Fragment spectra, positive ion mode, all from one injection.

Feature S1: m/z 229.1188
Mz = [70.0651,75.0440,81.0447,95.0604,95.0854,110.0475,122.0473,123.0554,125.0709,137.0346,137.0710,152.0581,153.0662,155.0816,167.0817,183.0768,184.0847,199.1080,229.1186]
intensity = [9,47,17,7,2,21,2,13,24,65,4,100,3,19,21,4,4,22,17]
ann = ["C4H8N+","C3H7O2+","C4H5N2+","C5H7N2+","","C5H6N2O+•","","C6H7N2O+","C6H9N2O+","","","C7H8N2O2+•","","C7H11N2O2+ (loss of C3H6O2)","C8H11N2O2+ (loss of C2H6O2)","C8H11N2O3+ (loss of C2H6O)","","C9H15N2O3+ (loss of CH2O)","C10H17N2O4+ (precursor)"]
Assignment: Tentative composition C10H17N2O4+. Possibly formed in the source. (p = 0.60). Retention time: 4.8 min.

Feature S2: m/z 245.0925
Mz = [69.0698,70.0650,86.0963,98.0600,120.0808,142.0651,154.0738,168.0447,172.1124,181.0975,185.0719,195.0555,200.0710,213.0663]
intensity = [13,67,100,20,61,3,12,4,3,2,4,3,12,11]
ann = ["C5H9+","C4H8N+","","C5H8NO+","C8H10N+","","C7H10N2O2+•","C11H6NO+ (loss of C2H7NO2)","","","","","C12H10NO2+ (loss of CH3NO)","C12H9N2O2+ (loss of CH4O)"]
Assignment: Tentative composition C13H13N2O3+. (p = 0.75). Retention time: 4.7 min.

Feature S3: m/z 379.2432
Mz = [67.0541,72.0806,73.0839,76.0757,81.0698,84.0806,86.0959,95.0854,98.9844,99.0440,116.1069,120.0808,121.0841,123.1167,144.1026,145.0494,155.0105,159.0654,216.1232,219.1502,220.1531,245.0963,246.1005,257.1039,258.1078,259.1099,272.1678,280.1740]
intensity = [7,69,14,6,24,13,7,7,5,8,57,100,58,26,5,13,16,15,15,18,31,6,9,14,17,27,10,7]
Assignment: Likely formula C20H31N3O4 ([M+H]+, ion C20H32N3O4+). The selected precursor is its M+1 isotope peak. (p = 0.74). Retention time: 4.6 min.

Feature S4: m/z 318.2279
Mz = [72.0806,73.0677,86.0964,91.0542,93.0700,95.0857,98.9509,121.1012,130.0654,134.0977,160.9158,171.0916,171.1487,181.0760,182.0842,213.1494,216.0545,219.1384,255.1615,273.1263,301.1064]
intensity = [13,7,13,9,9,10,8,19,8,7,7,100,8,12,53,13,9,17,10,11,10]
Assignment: Fragments with one fitting formula: 171.0916 C11H11N2+, 95.0857 C7H11+, 93.0700 C7H9+, 91.0542 C7H7+, 86.0964 C5H12N+, 72.0806 C4H10N+. Retention time: 4.6 min.

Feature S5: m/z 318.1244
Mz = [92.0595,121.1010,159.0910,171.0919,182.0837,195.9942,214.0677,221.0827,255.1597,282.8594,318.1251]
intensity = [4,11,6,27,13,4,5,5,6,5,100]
ann = ["","","C10H11N2+","C11H11N2+","C12H10N2+•","","","C15H11NO+•","","","C19H16N3O2+ (precursor)"]
Assignment: Tentative composition C19H16N3O2+. (p = 0.52). Retention time: 4.7 min.

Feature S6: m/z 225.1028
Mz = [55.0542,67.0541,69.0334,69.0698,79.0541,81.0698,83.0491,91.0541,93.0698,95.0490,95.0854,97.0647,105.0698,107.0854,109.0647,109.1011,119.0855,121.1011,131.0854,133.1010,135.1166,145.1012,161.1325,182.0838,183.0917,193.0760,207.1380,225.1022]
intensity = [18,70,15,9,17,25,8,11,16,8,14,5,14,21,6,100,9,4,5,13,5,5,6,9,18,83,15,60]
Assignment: Formula candidates: C14H13N2O+, score 0.78. If right, neutral C14H12N2O, [M+H]+. Assuming C14H13N2O+: fragments: 193.0760 C13H9N2+, 183.0917 C12H11N2+, 131.0854 C10H11+, 109.0647 C7H9O+, 105.0698 C8H9+, 97.0647 C6H9O+, 95.0490 C6H7O+, 93.0698 C7H9+, 91.0541 C7H7+, 83.0491 C5H7O+, 81.0698 C6H9+, 79.0541 C6H7+, 69.0334 C4H5O+, 67.0541 C5H7+, 55.0542 C4H7+. Mass differences fit CH4O to 193.0760, C2H2O to 183.0917. Retention time: 4.7 min.

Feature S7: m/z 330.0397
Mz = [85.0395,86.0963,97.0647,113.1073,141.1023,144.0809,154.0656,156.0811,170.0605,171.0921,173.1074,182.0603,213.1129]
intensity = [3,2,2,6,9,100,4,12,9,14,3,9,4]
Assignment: Fragments with one fitting formula: 113.1073 C6H13N2+. Retention time: 4.8 min.

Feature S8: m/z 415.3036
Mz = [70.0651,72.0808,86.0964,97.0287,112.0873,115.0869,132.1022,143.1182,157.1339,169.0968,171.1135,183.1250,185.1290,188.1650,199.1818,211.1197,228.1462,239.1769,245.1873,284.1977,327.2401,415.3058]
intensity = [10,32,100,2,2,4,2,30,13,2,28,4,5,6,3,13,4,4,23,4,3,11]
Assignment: Fragments with one fitting formula: 157.1339 C8H17N2O+, 143.1182 C7H15N2O+, 86.0964 C5H12N+, 72.0808 C4H10N+, 70.0651 C4H8N+. Commonly read as 86.0964 (leucine or isoleucine immonium), though other structures fit. Retention time: 4.6 min.

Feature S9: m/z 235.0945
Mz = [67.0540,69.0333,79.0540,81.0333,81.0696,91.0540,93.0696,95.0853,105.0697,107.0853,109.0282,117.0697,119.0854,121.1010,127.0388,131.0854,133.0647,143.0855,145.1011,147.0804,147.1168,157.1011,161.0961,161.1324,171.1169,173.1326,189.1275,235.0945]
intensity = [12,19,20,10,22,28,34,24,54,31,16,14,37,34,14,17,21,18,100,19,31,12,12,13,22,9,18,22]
ann = ["C5H7+","C4H5O+","C6H7+","C5H5O+","C6H9+","C7H7+","C7H9+","C7H11+","C8H9+","C8H11+","C6H5O2+","C9H9+","C9H11+","C9H13+","C6H7O3+","C10H11+","C9H9O+","C11H11+ (loss of H5NaO4)","","C10H11O+ (loss of CH5NaO3)","","","C11H13O+ (loss of H3NaO3)","","","","","C11H16NaO4+ (precursor)"]
Assignment: Likely formula C11H16O4 ([M+Na]+, ion C11H16NaO4+). (p = 0.84). Retention time: 4.8 min.

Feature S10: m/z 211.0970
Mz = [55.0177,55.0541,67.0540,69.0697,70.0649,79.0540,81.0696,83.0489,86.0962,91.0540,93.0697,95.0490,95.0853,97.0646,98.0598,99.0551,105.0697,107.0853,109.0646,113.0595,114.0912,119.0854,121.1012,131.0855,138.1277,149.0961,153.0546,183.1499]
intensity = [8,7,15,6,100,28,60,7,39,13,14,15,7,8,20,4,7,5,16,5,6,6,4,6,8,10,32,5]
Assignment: Mass differences fit C5H8O4 to 79.0540. Fragments with one fitting formula: 153.0546 C8H9O3+, 149.0961 C10H13O+, 131.0855 C10H11+, 119.0854 C9H11+, 109.0646 C7H9O+, 107.0853 C8H11+, 105.0697 C8H9+, 97.0646 C6H9O+, 95.0853 C7H11+, 95.0490 C6H7O+, 93.0697 C7H9+, 91.0540 C7H7+, 83.0489 C5H7O+, 81.0696 C6H9+, 79.0540 C6H7+, 70.0649 C4H8N+, 69.0697 C5H9+, 67.0540 C5H7+, 55.0541 C4H7+, 55.0177 C3H3O+. Commonly read as 70.0649 (proline immonium), though other structures fit. Retention time: 4.7 min.

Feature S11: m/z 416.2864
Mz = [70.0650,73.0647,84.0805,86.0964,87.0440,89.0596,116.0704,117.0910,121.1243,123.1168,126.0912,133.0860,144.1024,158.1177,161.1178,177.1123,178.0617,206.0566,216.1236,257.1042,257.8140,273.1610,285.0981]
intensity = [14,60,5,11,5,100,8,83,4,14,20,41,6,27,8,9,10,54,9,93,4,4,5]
ann = ["","C4H9O+","","","C4H7O2+","C4H9O2+","","C6H13O2+","","C9H15+","","C6H13O3+","","C8H16NO2+","C8H17O3+","C8H17O4+","C10H10O3+•","","C10H18NO4+","","","",""]
Assignment: Tentative composition C18H42NO9+. (p = 0.79). Retention time: 4.6 min.

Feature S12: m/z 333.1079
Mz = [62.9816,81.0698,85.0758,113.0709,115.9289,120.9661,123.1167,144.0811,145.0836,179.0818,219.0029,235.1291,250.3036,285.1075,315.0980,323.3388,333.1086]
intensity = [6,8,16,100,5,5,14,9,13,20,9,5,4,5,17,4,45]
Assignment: Tentative composition C12H23NaO7P+. Another ion of the same compound would help confirm this. Some main peaks are unassigned, so the spectrum may be mixed. Retention time: 4.8 min.

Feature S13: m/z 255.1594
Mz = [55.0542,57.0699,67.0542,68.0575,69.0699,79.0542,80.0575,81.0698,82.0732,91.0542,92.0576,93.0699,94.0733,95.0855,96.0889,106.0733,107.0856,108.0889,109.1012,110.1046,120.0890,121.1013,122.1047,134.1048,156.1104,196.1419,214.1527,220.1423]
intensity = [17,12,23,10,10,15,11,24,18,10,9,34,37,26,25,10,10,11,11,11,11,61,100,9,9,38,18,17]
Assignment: Composition C14H23O4+; not identified further. Another ion of the same compound would help confirm this. Some main peaks are unassigned, so the spectrum may be mixed. Retention time: 4.6 min.

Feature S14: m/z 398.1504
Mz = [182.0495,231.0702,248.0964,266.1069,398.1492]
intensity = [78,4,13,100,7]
ann = ["C6H8N5S+","C11H11N4S+","C11H14N5S+","C11H16N5OS+ (*n1cnc2c(NCC=C(C)CO)nc(SC)nc21)","C16H24N5O5S+ (precursor)"]
Assignment: Likely 2-Methylthioribosyl-trans-zeatin, CSc1nc(NCC=C(C)CO)c2ncn(C3OC(CO)C(O)C3O)c2n1 (C16H23N5O5S, [M+H]+). (p = 0.71). Retention time: 4.7 min.
Ranked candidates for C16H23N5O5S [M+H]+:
- 2-Methylthioribosyl-trans-zeatin, CSc1nc(NCC=C(C)CO)c2ncn(C3OC(CO)C(O)C3O)c2n1, p=71%
- not listed, p=29%

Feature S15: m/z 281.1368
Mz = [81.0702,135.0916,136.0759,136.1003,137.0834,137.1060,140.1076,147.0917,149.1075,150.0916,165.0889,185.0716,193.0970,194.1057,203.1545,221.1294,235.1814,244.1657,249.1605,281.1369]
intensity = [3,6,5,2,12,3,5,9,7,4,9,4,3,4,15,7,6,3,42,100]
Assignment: Tentative composition C13H22NaO5+. Another ion of the same compound would help confirm this. Retention time: 4.6 min.

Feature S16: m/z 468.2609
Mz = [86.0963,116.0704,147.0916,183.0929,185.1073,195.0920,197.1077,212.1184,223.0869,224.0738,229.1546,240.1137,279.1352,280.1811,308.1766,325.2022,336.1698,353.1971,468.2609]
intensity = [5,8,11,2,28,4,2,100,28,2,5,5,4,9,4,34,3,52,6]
ann = ["C5H12N+","C5H10NO2+","C9H11N2+","","C12H13N2+","","","C13H14N3+","C14H11N2O+","","C11H21N2O3+","C14H14N3O+","","C18H22N3+","","C19H25N4O+","","C20H25N4O2+","C25H34N5O4+ (precursor)"]
Assignment: Tentative composition C25H34N5O4+. Another ion of the same compound would help confirm this. (p = 0.56). Retention time: 4.8 min.

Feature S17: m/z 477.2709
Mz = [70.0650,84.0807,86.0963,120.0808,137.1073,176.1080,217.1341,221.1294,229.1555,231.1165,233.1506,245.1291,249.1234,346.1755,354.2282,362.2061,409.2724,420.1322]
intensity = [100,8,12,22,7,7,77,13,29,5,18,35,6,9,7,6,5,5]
ann = ["C4H8N+","C5H10N+","C5H12N+","C8H10N+","C8H13N2+","","C13H17N2O+","","C11H21N2O3+","C18H15+","","C14H17N2O2+","C13H17N2O3+","C18H24N3O4+","C19H32NO5+","C19H28N3O4+","",""]
Assignment: Likely formula C24H36N4O6 ([M+H]+, ion C24H37N4O6+). (p = 0.72). Retention time: 4.7 min.
Ranked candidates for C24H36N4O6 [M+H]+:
- CC(C)CC(N)C(=O)N1CCCC1C(=O)NC(Cc1ccccc1)C(=O)NC(C(=O)O)C(C)O (in silico), p=4%
- CC(C)CC(NC(=O)C(NC(=O)C(Cc1ccccc1)NC(=O)C1CCCN1)C(C)O)C(=O)O (in silico), p=3%
- CCC(C)C(NC(=O)C(NC(=O)C(Cc1ccccc1)NC(=O)C1CCCN1)C(C)O)C(=O)O (in silico), p=3%
- CCC(C)C(N)C(=O)N1CCCC1C(=O)NC(Cc1ccccc1)C(=O)NC(C(=O)O)C(C)O (in silico), p=3%
- not listed, p=87%

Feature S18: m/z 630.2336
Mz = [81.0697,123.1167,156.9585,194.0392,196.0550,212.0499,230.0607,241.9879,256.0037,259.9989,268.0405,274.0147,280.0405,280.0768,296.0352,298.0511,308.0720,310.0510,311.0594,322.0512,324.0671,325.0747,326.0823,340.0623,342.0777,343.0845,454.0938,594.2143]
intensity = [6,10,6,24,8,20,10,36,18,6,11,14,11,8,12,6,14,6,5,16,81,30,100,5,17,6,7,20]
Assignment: Fragments with one fitting formula: 123.1167 C9H15+, 81.0697 C6H9+. Retention time: 4.7 min.

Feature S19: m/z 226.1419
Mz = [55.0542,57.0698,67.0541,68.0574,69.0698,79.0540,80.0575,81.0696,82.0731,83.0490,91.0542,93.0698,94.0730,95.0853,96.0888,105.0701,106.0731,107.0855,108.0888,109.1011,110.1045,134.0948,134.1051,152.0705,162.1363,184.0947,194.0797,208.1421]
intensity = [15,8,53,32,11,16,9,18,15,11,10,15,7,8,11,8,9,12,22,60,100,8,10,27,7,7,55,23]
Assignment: Fragments with one fitting formula: 152.0705 C8H10NO2+, 109.1011 C8H13+, 107.0855 C8H11+, 95.0853 C7H11+, 93.0698 C7H9+, 91.0542 C7H7+, 83.0490 C5H7O+, 81.0696 C6H9+, 79.0540 C6H7+, 69.0698 C5H9+, 67.0541 C5H7+, 57.0698 C4H9+, 55.0542 C4H7+. Retention time: 4.7 min.

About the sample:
Sample origin: Streptomyces coelicolor
Acquired on: Orbitrap ID-X
Method: Orbitrap ID-X LC-MS/MS
Extract: butanol
Project: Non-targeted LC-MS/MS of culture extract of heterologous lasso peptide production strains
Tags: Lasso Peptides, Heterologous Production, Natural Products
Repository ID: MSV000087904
